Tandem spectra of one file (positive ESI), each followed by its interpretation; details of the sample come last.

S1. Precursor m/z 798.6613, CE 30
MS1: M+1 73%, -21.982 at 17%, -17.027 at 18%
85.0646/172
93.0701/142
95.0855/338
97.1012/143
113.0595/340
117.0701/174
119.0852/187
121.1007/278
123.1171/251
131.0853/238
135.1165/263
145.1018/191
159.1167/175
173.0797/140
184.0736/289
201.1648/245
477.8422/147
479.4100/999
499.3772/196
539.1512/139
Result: Tentative composition C50H88NO6+. (p = 0.61). Elutes at 1141 s.
Peak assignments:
- 85.0646: C5H9O+
- 93.0701: C7H9+
- 95.0855: C7H11+
- 97.1012: C7H13+
- 113.0595: C6H9O2+
- 117.0701: C9H9+
- 119.0852: C9H11+
- 121.1007: C9H13+
- 123.1171: C9H15+
- 131.0853: C10H11+
- 135.1165: C10H15+
- 145.1018: C11H13+
- 159.1167: C12H15+
- 173.0797: C8H13O4+
- 184.0736: C9H12O4+•
- 479.4100: C30H55O4+
- 499.3772: C32H51O4+

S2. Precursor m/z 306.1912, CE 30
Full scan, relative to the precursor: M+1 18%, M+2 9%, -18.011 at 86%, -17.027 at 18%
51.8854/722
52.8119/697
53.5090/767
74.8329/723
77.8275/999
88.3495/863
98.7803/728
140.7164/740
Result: Tentative composition C14H28NO6+. This scan alone may not settle the call. Some main peaks are unassigned, so the spectrum may be mixed. Elutes at 1141 s.

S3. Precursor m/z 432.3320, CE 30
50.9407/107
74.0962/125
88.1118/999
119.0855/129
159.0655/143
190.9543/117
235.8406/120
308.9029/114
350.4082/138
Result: Tentative composition C23H46NO6+. The call may need more than this one scan. (p = 0.61) The spectrum may be mixed. Elutes at 1141 s.
Peak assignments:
- 119.0855: C9H11+
- 159.0655: C7H11O4+

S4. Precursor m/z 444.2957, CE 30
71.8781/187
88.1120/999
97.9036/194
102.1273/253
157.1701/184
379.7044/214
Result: Small ions: 157.1701 C9H21N2+, 102.1273 C6H16N+, 88.1120 C5H14N+. The spectrum may be mixed. Elutes at 1141 s.

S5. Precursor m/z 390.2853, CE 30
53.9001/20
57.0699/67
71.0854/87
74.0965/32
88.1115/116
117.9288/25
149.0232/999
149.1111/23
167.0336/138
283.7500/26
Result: Tentative composition C20H40NO6+. Another ion of the same compound would help confirm this. (p = 0.71) The spectrum may be mixed. Elutes at 1141 s.
Peak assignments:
- 57.0699: C4H9+
- 71.0854: C5H11+
- 88.1115: C5H14N+
- 149.0232: C8H5O3+
- 167.0336: C8H7O4+

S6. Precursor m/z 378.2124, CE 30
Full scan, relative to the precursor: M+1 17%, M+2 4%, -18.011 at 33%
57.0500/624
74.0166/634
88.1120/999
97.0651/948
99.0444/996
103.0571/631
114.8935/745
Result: Composition C17H32NO8+; not identified further. This scan alone may not settle the call. (p = 0.94). Elutes at 1142 s.
Peak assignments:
- 97.0651: C6H9O+
- 99.0444: C5H7O2+

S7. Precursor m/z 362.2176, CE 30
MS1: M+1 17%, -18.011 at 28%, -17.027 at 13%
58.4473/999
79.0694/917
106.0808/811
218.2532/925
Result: Tentative composition C17H32NO7+. This scan alone may not settle the call. Some main peaks are unassigned, so the spectrum may be mixed. Elutes at 1142 s.

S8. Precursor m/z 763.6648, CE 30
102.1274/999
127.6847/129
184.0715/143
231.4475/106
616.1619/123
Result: Tentative composition C47H88NO6+. The selected precursor is its M+1 isotope peak. (p = 0.67). Elutes at 1142 s.

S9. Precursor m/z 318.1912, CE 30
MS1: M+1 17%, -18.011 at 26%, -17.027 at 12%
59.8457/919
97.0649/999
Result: Tentative composition C15H28NO6+. This scan alone may not settle the call. (p = 0.86). Elutes at 1142 s.
Peak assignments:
- 97.0649: C6H9O+

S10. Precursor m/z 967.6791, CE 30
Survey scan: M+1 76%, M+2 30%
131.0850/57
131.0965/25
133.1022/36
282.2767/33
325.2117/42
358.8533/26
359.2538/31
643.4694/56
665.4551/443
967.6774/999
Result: Tentative composition C63H92NaO6+. Elutes at 1142 s.
Peak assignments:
- 131.0850: C10H11+
- 665.4551: C45H61O4+
- 967.6774: precursor

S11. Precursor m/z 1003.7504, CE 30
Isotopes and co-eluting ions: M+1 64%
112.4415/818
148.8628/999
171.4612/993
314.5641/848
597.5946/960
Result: Tentative composition C65H99N2O6+. Another ion of the same compound would help confirm this. Some main peaks are unassigned, so the spectrum may be mixed. Elutes at 1142 s.

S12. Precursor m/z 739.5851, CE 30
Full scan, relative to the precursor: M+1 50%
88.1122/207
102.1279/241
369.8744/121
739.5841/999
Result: Composition C45H80NaO6+; not identified further. Another ion of the same compound would help confirm this. Elutes at 1142 s.

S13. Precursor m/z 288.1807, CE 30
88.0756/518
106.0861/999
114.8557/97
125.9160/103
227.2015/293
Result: Tentative composition C14H26NO5+. Another ion of the same compound would help confirm this. (p = 0.63) The spectrum may be mixed. Elutes at 1143 s.
Peak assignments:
- 88.0756: C4H10NO+
- 106.0861: C4H12NO2+

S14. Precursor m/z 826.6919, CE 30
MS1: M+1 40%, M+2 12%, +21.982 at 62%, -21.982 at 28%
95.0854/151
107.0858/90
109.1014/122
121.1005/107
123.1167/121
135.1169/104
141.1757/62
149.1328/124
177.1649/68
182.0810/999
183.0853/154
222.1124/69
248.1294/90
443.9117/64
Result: Tentative composition C52H92NO6+. The call may need more than this one scan. (p = 0.79). Elutes at 1143 s.
Peak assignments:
- 95.0854: C7H11+
- 107.0858: C8H11+
- 109.1014: C8H13+
- 121.1005: C9H13+
- 123.1167: C9H15+
- 135.1169: C10H15+
- 149.1328: C11H17+
- 182.0810: C9H12NO3+
- 222.1124: C12H16NO3+

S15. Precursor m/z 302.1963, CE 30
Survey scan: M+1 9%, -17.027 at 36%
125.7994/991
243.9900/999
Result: Tentative composition C15H28NO5+. This scan alone may not settle the call. Elutes at 1143 s.

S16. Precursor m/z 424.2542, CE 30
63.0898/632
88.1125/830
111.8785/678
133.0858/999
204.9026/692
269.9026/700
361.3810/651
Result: Tentative composition C19H38NO9+. Another ion of the same compound would help confirm this. Some main peaks are unassigned, so the spectrum may be mixed. The spectrum may be mixed. Elutes at 1143 s.

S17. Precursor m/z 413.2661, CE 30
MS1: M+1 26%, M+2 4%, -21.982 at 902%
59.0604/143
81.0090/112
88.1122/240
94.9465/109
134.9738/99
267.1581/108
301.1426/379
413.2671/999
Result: Composition C24H38NaO4+; not identified further. This scan alone may not settle the call. Elutes at 1144 s.

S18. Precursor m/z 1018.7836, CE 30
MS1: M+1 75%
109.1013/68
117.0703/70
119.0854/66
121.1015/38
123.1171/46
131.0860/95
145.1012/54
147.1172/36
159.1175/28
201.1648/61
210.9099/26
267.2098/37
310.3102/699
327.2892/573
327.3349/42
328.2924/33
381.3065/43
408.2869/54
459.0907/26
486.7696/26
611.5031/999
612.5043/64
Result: Ion C60H109NO9P+, likely [M+H]+ of C60H108NO9P; structure open. (p = 0.96). Elutes at 1144 s.
Possible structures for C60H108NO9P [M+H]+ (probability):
- 0.27 CCC=CCC=CCC=CCC=CCC=CCCCC(=O)OC(COC(=O)CCCCCCCCCCCCCCCC)COP(=O)(O)OCCNC(=O)CCCCCCCCCCCCCCCCC
- 0.22 CCC=CCC=CCC=CCC=CCC=CCCCC(=O)OCC(COP(=O)(O)OCCNC(=O)CCCCCCCCCCCCCCCCC)OC(=O)CCCCCCCCCCCCCCCC
- 0.51 none of these
Peak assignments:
- 109.1013: C8H13+
- 117.0703: C9H9+
- 119.0854: C9H11+
- 123.1171: C9H15+
- 131.0860: C10H11+
- 145.1012: C11H13+
- 310.3102: C20H40NO+
- 327.2892: C20H39O3+
- 408.2869: C20H43NO5P+
- 611.5031: C40H67O4+

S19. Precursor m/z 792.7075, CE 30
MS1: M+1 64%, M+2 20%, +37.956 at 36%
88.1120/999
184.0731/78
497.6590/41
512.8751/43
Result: Tentative composition C49H94NO6+. (p = 0.85). Elutes at 1144 s.
Peak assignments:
- 88.1120: C5H14N+

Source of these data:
Instrument: Thermo Orbitrap ID-X Tribrid
Run type: pooled QC
Method: positive mode lipidomics, C18
Sample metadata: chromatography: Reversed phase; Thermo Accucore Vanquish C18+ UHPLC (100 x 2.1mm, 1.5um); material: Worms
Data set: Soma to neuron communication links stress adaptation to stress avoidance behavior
